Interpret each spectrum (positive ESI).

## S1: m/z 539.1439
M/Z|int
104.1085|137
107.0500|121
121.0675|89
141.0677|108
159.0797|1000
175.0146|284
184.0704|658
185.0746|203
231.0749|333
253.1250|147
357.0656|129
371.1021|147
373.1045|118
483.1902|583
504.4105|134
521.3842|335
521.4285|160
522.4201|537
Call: Fragments with one fitting formula: 107.0500 C7H7O+. No confident formula. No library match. Elutes at 3.0 min.

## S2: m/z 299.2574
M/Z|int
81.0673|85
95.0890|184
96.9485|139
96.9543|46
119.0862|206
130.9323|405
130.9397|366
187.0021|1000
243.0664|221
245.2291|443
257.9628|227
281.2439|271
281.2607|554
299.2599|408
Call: Composition C18H35O3+; not identified further. This scan alone may not settle the call. Elutes at 3.0 min.

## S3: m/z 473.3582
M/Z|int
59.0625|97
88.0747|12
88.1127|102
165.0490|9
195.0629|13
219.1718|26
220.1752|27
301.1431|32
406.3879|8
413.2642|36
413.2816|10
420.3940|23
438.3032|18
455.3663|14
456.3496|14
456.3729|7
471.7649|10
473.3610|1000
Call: Fragments with one fitting formula: 88.1127 C5H14N+, 88.0747 C4H10NO+. No confident formula. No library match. Elutes at 3.1 min.

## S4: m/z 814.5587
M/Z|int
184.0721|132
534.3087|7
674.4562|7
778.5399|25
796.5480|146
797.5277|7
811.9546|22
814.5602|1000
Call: Precursor loses H2O to 796.5480, 2 H2O to 778.5399. Best ion formula, uncertain: C44H81NO10P+. Class: Glycerophospholipids. Confidence 0.83. Elutes at 3.3 min.

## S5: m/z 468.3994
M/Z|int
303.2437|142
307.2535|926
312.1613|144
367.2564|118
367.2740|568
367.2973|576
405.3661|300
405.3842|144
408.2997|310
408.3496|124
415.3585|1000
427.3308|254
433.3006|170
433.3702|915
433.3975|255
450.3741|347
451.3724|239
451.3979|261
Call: Precursor loses NH3 to 451.3724. No confident formula. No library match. Elutes at 3.3 min.

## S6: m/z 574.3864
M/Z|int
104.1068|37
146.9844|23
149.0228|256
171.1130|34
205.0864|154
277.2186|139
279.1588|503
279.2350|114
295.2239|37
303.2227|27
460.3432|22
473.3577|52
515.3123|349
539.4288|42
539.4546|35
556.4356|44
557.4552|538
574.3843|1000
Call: Precursor loses C3H9N to 515.3123. Fragments with one fitting formula: 104.1068 C5H14NO+. No confident formula. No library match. Elutes at 3.5 min.

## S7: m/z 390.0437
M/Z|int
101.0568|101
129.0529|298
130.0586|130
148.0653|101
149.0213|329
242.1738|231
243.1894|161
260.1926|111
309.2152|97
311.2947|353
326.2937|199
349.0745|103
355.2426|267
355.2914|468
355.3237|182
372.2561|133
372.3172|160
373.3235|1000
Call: No confident formula. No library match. Elutes at 4.1 min.

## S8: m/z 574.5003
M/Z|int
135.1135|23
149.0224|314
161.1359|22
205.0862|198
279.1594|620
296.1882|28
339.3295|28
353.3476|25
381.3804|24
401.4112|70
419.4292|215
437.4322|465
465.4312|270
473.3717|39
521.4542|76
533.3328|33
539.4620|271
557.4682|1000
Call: Precursor loses H2O + NH3 to 539.4620. Candidate ion formulas, none certain: C33H68NO6+ (63% of fragment height). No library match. Elutes at 4.1 min.

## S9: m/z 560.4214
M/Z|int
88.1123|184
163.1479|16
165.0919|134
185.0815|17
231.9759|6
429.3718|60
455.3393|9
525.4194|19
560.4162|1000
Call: Fragments with one fitting formula: 165.0919 C10H13O2+, 163.1479 C12H19+, 88.1123 C5H14N+. No confident formula. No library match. Elutes at 4.7 min.

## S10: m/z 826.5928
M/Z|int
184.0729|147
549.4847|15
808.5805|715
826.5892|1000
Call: Precursor loses H2O to 808.5805. C46H85NO9P+; most likely C46H84NO9P as [M+H]+. No structure assigned. Confidence 0.75. Elutes at 5.2 min.

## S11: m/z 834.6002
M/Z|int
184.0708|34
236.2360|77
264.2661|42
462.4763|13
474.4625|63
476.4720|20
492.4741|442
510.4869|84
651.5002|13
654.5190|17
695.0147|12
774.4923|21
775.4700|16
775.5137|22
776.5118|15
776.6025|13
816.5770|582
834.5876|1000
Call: A weak lead: Hex2Cer 32:1;O2, C44H83NO13, [M+H]+. Confidence 0.57. Elutes at 5.2 min.

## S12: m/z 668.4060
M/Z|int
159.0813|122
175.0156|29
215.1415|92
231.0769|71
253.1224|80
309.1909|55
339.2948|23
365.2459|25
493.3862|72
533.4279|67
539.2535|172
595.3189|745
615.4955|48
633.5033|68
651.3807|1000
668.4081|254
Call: Precursor loses NH3 to 651.3807. Candidate ion formulas, none certain: C32H64NO9P2+ (85% of fragment height). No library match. Elutes at 5.4 min.

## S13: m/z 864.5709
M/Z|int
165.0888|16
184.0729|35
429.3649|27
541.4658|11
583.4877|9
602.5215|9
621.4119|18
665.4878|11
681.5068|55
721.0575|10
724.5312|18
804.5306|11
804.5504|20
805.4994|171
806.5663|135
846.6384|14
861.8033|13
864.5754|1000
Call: Precursor loses C3H9N to 805.4994, C2H4O2 to 804.5504. Likely the lipid PC 38:4;O2 (C46H84NO10P, [M+Na]+). Confidence 0.76. Elutes at 5.4 min.

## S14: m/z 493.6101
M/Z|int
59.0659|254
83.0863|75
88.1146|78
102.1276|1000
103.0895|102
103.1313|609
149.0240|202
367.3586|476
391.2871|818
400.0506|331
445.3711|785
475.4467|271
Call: Fragments with one fitting formula: 102.1276 C6H16N+, 83.0863 C6H11+. No confident formula. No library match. Elutes at 5.4 min.

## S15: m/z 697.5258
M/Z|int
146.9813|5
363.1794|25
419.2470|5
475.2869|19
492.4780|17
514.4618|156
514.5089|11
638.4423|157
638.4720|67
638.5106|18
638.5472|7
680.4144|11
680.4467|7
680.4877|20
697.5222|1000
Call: Composition C37H75N2NaO6P+; not identified further. Confidence 0.95. Elutes at 5.6 min.

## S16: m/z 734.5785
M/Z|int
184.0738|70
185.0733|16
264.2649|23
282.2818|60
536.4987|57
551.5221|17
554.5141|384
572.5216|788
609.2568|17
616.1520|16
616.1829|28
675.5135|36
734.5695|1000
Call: Precursor loses C6H12O6 to 554.5141. No confident formula. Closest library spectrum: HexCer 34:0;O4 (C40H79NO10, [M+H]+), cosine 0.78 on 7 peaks; too weak to name it. Elutes at 5.7 min.

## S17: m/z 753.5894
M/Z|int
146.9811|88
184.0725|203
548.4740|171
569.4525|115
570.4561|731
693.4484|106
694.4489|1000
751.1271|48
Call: Best ion formula, uncertain: C43H82N2O6P+. Elutes at 5.8 min.

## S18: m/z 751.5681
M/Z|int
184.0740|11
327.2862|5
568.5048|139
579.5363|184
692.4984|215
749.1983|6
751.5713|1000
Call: Likely the lipid SM 36:2;O2 (C41H81N2O6P, [M+Na]+). Confidence 0.80. Elutes at 6.2 min.

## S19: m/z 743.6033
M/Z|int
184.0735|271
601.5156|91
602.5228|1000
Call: Best ion formula, uncertain: C42H84N2O6P+. This scan alone may not settle the call. Elutes at 6.5 min.

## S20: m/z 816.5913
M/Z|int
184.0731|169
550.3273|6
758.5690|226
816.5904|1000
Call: Composition C48H83NO7P+; not identified further. Elutes at 6.7 min.

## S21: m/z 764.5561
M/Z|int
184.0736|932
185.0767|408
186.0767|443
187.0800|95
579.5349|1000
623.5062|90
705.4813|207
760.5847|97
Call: Precursor loses C3H9N to 705.4813. Best ion formula, uncertain: C42H80NNaO7P+. Class: Glycerophospholipids. Confidence 0.65. Elutes at 6.8 min.

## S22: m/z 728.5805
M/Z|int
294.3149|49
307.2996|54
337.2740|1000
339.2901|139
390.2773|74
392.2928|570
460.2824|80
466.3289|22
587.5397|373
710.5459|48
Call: Candidate ion formulas, none certain: C45H78NO6+ (97% of fragment height). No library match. Elutes at 7.4 min.

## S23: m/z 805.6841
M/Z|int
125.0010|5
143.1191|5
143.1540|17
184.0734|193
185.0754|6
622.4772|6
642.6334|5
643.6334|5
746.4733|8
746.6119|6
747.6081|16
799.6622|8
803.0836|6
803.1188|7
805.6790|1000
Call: Likely the lipid SM 40:0;O3 (C45H93N2O7P, [M+H]+). Confidence 0.78. Elutes at 7.7 min.

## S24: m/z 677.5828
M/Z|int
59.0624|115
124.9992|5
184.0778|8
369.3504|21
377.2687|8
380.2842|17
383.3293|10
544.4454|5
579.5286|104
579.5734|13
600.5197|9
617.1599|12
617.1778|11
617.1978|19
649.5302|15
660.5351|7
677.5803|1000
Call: Best ion formula, uncertain: C41H77N2O5+. This ion alone may not settle the call. Elutes at 7.8 min.

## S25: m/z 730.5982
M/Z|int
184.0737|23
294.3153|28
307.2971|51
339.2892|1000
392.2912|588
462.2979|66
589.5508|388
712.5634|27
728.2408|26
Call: Candidate ion formulas, none certain: C45H80NO6+ (89% of fragment height). Top candidate: [M+NH4]+ of C45H76O6. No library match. Elutes at 7.8 min.

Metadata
Study design: Aedes albopictus were reared under short-day (diapause-inducing) or long-day (diapause-averting) photoperiod. Eggs were snap-frozen 11 days after oviposition. The study compares metabolomic and lipidomic profiles of diapausing and non-diapausing eggs.
Sample: material: pooled human plasma standard; method: QTOF positive mode; run type: standard
Project: Metabolomics Workbench ST000722 - GNPS - Metabolomics of Diapause in Aedes albopictus
Tags: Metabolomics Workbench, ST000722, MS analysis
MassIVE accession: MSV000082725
